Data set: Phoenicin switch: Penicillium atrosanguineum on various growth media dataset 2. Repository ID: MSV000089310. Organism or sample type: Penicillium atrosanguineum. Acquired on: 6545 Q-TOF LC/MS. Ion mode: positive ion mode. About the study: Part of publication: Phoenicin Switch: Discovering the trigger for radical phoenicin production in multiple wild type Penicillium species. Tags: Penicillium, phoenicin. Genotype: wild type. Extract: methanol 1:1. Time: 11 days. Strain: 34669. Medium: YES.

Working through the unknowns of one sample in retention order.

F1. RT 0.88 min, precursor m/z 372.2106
71.0487 15 C4H7O+
84.0790 14 C5H10N+
127.1229 27 C7H15N2+
132.0285 13 C4H6NO4+
200.0914 41 C9H14NO4+
242.0649 23 C10H12NO6+
285.1420 100 C13H21N2O5+ loss of C4H9NO
332.0322 14
354.2017 79 C17H28N3O5+ loss of H2O
355.1844 100 C17H27N2O6+ loss of NH3
Best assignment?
Likely formula C17H29N3O6 ([M+H]+, ion C17H30N3O6+). Class: Carboxylic acids and derivatives. (p = 0.85)

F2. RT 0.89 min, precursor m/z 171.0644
43.0174 24 C2H3O+
65.0379 12 C5H5+
68.9965 100 C3HO2+
69.0329 75 C4H5O+
79.0529 11 C6H7+ loss of C2H4O4
82.9972 21
83.0489 32 C5H7O+ loss of C3H4O3
88.9516 12
93.0325 9 C6H5O+ loss of C2H6O3
111.0432 99 C6H7O2+ loss of C2H4O2
Which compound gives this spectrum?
Likely formula C8H10O4 ([M+H]+, ion C8H11O4+). (p = 0.86).
Structure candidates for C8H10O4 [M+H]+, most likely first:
  0.06 [(1E,3E)-4-acetyloxybuta-1,3-dienyl] acetate, CC(=O)OC=CC=COC(C)=O
  0.05 4-acetyloxybut-2-ynyl acetate, CC(=O)OCC#CCOC(C)=O
  0.04 (5-methyl-2-methylidene-1,3-dioxol-4-yl)methyl acetate, C=C1OC(C)=C(COC(C)=O)O1
  0.04 (5-methylidene-2-oxooxan-4-yl) acetate, C=C1COC(=O)CC1OC(C)=O
  0.81 none of these

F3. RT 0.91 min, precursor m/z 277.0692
159.0910 8
175.0749 98 C11H11O2+
185.0597 10 C12H9O2+ loss of C2H4O4
187.0760 14 C12H11O2+ loss of C2H2O4
191.0310 22
203.0693 63 C12H11O3+ loss of C2H2O3
213.0546 24 C13H9O3+ loss of CH2O2 + H2O
231.0629 91 C13H11O4+ loss of CH2O2
241.0508 10 C14H9O4+ loss of 2 H2O
259.0597 100 C14H11O5+ loss of H2O
Annotation?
Likely formula C14H12O6 ([M+H]+, ion C14H13O6+). This scan alone may not settle the call. (p = 0.72)

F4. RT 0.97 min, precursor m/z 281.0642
79.0530 65 C6H7+
91.0529 62 C7H7+
107.0480 45 C7H7O+
115.0533 100 C9H7+
121.0640 80 C8H9O+
131.0483 49 C9H7O+
149.0575 45 C9H9O2+
175.0387 77 C10H7O3+
189.0533 49 C11H9O3+ loss of C2H4O4
199.0372 49 C12H7O3+ loss of CH6O4
Annotation?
Likely formula C13H12O7 ([M+H]+, ion C13H13O7+). (p = 0.86)

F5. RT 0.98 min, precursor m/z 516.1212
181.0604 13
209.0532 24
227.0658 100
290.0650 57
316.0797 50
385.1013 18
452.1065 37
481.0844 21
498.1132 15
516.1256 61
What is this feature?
Tentative formulas, best first: C27H22N3O6S+ (score 0.44, explains 96%); C23H22N3O11+ (score 0.30, explains 96%); C28H23NO7P+ (score 0.10, explains 96%). Losses from the precursor: H2O to 498.1132, H2O + NH3 to 481.0844, CH2O2 + H2O to 452.1065.

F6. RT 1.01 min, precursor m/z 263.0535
43.0172 100 C2H3O+
65.0380 18 C5H5+
67.0536 23 C5H7+
77.0375 12 C6H5+
85.0277 30 C4H5O2+
91.0534 21 C7H7+
95.0487 45 C6H7O+
115.0544 12 C9H7+
123.0440 66 C7H7O2+
151.0386 12 C8H7O3+
Which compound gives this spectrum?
Best ion formula, uncertain: C13H11O6+. (p = 0.71).
Structure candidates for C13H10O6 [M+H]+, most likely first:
  0.30 CC1=CC(=O)C(=Cc2c(O)cc(C)oc2=O)C(=O)O1
  0.70 none of these

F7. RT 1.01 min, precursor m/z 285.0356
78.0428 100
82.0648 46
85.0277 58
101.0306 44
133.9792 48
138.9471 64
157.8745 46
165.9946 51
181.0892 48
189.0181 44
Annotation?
Not annotated.

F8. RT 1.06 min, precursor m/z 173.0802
41.0377 62 C3H5+
43.0173 100 C2H3O+
43.0536 16 C3H7+
53.0377 32 C4H5+
65.0379 31 C5H5+
67.0536 76 C5H7+
77.0377 17 C6H5+ loss of C2H8O4
79.0532 48 C6H7+ loss of C2H6O4
81.0691 43 C6H9+ loss of C2H4O4
85.0635 31 C5H9O+ loss of C3H4O3
Identity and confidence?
Likely formula C8H12O4 ([M+H]+, ion C8H13O4+). This scan alone may not settle the call. (p = 0.92)
